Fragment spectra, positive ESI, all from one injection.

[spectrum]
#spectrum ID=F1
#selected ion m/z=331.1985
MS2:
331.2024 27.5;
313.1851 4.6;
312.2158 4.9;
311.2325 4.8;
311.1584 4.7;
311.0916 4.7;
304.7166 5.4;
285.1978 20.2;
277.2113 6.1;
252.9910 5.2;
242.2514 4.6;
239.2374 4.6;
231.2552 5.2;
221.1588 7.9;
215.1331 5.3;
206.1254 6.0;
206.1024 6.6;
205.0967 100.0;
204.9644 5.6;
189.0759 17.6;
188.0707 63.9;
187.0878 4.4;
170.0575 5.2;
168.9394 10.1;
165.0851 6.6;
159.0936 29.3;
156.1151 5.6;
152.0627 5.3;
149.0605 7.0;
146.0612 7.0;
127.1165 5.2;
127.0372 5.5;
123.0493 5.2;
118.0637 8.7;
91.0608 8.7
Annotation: [M+H]+ of C19H26N2O3; probably Trp-C8:0, CCCCCCCC(=O)NC(Cc1c[nH]c2ccccc12)C(=O)O or a near isomer. Estimated probability 0.75. Retention time: 301 s.
Candidates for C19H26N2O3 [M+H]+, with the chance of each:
  Trp-C8:0, CCCCCCCC(=O)NC(Cc1c[nH]c2ccccc12)C(=O)O, p=43%
  CCC(CC(=O)NC(Cc1c[nH]c2ccccc12)C(=O)O)C(C)C, p=5%
  3-(1H-indol-3-yl)-2-(2-propylpentanoylamino)propanoic acid, CCCC(CCC)C(=O)NC(Cc1c[nH]c2ccccc12)C(=O)O, p=3%
  none of these, p=49%
Peaks:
  118.0637 = C8H8N+
  146.0612 = C9H8NO+
  149.0605 = C9H9O2+
  159.0936 = C10H11N2+
  187.0878 = C11H11N2O+
  188.0707 = C11H10NO2+
  205.0967 = C11H13N2O2+
  285.1978 = C18H25N2O+
  331.2024 = C19H27N2O3+ precursor

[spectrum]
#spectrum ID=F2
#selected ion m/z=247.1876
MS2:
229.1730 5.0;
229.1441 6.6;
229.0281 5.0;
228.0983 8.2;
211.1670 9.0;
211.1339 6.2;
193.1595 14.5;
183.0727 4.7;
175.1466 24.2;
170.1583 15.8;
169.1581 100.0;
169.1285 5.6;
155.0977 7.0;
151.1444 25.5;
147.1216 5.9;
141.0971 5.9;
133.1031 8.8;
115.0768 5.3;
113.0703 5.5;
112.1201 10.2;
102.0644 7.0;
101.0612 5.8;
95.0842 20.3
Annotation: Tentative composition C13H27O4+. This scan alone may not settle the call. Estimated probability 0.69. Retention time: 275 s.
Peaks:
  95.0842 = C7H11+
  101.0612 = C5H9O2+
  115.0768 = C6H11O2+
  133.1031 = C10H13+
  169.1581 = C11H21O+
  193.1595 = C13H21O+

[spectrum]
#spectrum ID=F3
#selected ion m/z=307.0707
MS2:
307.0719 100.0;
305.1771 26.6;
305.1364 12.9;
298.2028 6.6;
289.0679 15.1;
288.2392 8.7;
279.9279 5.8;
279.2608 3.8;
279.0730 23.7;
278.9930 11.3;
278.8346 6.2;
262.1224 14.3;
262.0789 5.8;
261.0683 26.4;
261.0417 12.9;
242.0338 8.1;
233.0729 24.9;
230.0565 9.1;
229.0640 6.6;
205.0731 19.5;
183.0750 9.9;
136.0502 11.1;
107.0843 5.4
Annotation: Precursor loses CH2O2 to 261.0683, C2H2O3 to 233.0729. Retention time: 279 s.

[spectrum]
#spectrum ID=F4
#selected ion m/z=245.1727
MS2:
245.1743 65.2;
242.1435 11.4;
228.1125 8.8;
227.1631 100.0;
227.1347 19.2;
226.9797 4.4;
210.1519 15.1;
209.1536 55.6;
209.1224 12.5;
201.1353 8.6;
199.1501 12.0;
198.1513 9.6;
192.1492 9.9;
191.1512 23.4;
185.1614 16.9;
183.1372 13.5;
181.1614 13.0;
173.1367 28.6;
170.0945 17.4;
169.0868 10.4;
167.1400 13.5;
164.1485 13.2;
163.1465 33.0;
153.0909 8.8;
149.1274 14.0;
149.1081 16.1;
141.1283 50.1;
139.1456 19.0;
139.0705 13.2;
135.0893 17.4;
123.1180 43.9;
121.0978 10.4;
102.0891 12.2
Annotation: Tentative composition C13H25O4+. Retention time: 283 s.

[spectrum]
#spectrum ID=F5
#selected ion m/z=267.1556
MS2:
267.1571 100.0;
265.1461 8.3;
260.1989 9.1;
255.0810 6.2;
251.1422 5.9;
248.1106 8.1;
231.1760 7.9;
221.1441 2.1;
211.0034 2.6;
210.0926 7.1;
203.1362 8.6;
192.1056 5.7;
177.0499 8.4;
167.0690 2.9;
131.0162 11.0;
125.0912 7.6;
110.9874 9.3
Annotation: Tentative composition C13H24NaO4+. This ion alone may not settle the call. Retention time: 283 s.

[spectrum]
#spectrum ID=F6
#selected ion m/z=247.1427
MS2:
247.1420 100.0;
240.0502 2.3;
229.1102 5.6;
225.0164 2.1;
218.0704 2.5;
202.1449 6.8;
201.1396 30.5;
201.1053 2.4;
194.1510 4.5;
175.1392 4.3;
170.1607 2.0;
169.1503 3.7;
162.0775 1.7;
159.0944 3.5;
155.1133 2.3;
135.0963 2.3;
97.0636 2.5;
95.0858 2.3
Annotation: Tentative composition C14H19N2O2+. Estimated probability 0.61. Retention time: 279 s.
Peaks:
  95.0858 = C7H11+
  97.0636 = C6H9O+
  201.1396 = C13H17N2+
  247.1420 = C14H19N2O2+ precursor

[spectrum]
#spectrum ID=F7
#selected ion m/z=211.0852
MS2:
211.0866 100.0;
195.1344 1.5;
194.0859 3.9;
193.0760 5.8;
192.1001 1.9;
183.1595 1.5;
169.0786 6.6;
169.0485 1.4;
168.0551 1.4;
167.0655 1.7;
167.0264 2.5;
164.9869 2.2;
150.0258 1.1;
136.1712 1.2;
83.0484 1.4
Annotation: Ion C13H11N2O+, likely [M+H]+ of C13H10N2O; structure open. Retention time: 265 s.

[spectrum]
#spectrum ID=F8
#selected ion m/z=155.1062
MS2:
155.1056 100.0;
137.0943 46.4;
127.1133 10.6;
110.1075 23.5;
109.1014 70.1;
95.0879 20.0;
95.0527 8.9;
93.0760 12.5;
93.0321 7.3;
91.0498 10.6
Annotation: Precursor loses CO to 127.1133, CH2O2 to 109.1014. Low-mass fragments fit 127.1133 C8H15O+. Retention time: 280 s.

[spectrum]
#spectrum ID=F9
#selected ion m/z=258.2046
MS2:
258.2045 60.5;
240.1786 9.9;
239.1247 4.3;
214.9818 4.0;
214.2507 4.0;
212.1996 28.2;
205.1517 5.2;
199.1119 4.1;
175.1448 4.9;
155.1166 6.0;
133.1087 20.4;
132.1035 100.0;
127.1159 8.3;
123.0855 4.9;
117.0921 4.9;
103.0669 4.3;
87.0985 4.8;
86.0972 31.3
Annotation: Ion C14H28NO3+, likely [M+H]+ of C14H27NO3; structure open. Likely class: Carboxylic acids and derivatives. This scan alone may not settle the call. Estimated probability 0.92. Retention time: 302 s.
Peaks:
  86.0972 = C5H12N+
  117.0921 = C6H13O2+
  132.1035 = C6H14NO2+
  212.1996 = C13H26NO+
  258.2045 = C14H28NO3+ precursor

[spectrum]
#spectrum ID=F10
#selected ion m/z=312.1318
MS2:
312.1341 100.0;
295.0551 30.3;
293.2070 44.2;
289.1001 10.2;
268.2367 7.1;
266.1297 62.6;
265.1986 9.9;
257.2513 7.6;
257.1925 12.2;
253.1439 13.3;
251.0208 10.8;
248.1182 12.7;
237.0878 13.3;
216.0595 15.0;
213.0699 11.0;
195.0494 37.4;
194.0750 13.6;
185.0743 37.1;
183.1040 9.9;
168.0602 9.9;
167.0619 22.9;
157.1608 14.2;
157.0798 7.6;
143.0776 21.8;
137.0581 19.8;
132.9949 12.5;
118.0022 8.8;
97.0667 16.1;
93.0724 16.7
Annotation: Ion C17H18N3O3+, likely [M+H]+ of C17H17N3O3; structure open. Retention time: 302 s.

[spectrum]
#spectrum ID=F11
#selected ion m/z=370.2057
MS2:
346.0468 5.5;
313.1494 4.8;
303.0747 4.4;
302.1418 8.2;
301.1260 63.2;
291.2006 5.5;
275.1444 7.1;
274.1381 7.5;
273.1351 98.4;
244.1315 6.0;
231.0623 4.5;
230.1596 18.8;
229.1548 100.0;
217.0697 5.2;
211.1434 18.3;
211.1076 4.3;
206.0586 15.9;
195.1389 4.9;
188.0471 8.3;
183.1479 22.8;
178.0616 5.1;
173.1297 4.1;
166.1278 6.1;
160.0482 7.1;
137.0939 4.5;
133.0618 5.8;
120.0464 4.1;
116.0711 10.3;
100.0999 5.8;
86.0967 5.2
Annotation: Low-mass fragments fit 116.0711 C5H10NO2+, 86.0967 C5H12N+. Retention time: 280 s.

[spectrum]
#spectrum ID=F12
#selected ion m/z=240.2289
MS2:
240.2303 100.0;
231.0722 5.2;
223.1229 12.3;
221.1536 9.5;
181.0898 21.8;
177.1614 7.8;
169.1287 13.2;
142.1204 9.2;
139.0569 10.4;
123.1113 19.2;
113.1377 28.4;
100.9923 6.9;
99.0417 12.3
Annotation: Tentative composition C15H30NO+. Possibly formed in the source. Retention time: 285 s.

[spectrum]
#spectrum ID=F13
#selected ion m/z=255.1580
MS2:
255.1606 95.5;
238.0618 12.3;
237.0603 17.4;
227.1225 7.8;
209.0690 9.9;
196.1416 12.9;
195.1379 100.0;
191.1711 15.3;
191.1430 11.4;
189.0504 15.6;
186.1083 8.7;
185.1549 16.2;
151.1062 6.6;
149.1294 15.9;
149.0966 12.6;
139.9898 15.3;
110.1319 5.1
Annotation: Tentative composition C14H23O4+. This ion alone may not settle the call. Estimated probability 0.65. Retention time: 274 s.
Peaks:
  149.0966 = C10H13O+
  185.1549 = C11H21O2+
  191.1430 = C13H19O+
  195.1379 = C12H19O2+
  255.1606 = C14H23O4+ precursor

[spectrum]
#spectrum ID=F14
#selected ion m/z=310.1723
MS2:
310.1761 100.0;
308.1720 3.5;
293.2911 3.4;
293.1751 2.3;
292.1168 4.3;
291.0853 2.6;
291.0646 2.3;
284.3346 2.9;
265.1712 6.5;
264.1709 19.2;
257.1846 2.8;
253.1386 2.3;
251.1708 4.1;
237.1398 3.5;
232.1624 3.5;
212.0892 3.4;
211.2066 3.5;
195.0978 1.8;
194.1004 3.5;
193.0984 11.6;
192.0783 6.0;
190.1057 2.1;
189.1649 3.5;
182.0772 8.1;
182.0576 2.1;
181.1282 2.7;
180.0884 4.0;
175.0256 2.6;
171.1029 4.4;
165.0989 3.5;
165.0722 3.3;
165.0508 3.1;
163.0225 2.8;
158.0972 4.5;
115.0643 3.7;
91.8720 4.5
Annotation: Precursor loses CH2O2 to 264.1709. Retention time: 266 s.

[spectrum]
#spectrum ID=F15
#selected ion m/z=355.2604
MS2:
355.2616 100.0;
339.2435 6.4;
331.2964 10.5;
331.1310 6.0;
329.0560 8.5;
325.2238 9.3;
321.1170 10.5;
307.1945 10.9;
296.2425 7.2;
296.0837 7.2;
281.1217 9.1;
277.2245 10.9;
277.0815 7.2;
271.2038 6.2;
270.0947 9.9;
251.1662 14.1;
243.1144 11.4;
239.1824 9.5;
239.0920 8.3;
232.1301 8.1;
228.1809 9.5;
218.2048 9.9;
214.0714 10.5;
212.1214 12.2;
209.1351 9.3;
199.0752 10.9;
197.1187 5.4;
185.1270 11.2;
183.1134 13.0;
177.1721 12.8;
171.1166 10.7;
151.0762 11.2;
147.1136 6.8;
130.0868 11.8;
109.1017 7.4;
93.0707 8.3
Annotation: Tentative composition C24H35O2+. This ion alone may not settle the call. Retention time: 286 s.

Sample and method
Source: Staphylococcus aureus
Acquired on: maXis
Preparation in this study: Mouse samples and SA113 culture extracts (EtOAc/CHCl3 or MeOH) analysed by LC-MS on a maXis qTOF instrument.
Study design: Mice with atopic dermatitis model samples grouped G1 to G4 were analysed by LC-MS, alongside cultures of Staphylococcus aureus SA113 extracted with different solvents. Blanks and a standard mix were run for quality control.
Strain: SA113
Extract: methanol
Study: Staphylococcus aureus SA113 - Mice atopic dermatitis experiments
